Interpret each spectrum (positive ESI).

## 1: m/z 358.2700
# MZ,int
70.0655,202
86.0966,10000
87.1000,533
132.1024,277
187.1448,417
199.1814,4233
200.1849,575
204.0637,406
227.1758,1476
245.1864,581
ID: Ion C18H36N3O4+, likely [M+H]+ of C18H35N3O4; structure open. Confidence 0.99. Elutes at 2.7 min.
Candidates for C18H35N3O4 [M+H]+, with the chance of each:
- Leu-leu-leu, CC(C)CC(N)C(=O)NC(CC(C)C)C(=O)NC(CC(C)C)C(=O)O 15%
- Ile-Ile-Ile, CCC(C)C(N)C(=O)NC(C(=O)NC(C(=O)O)C(C)CC)C(C)CC 4%
- none of these 81%

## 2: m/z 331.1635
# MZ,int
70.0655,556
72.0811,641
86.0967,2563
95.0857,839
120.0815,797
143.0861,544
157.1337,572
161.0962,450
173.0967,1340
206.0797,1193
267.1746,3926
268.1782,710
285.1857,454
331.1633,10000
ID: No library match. No formula scored well. Low-mass fragments fit 143.0861 C11H11+, 120.0815 C8H10N+, 95.0857 C7H11+, 86.0967 C5H12N+, 72.0811 C4H10N+, 70.0655 C4H8N+. Commonly read as 120.0815 (phenylalanine immonium), 86.0967 (leucine or isoleucine immonium), though other structures fit. Elutes at 2.7 min.

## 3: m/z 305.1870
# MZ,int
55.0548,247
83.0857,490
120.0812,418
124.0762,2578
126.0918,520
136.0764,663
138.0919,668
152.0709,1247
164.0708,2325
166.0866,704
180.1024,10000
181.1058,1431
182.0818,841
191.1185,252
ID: Ion formula C17H25N2O3+; adduct and structure open. This scan alone may not settle the call. Confidence 0.91. Elutes at 2.7 min.

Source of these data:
Sample origin: Mus musculus
Mass spectrometer: Q-Exactive
Study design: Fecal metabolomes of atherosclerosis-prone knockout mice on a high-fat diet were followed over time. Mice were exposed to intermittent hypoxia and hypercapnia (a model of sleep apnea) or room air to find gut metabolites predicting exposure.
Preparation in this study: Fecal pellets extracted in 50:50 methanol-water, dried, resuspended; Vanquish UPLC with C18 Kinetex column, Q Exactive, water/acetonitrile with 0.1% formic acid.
Material: feces
Project: assorted dataset
Keywords: hypoxia atherosclerosis sleep apnea
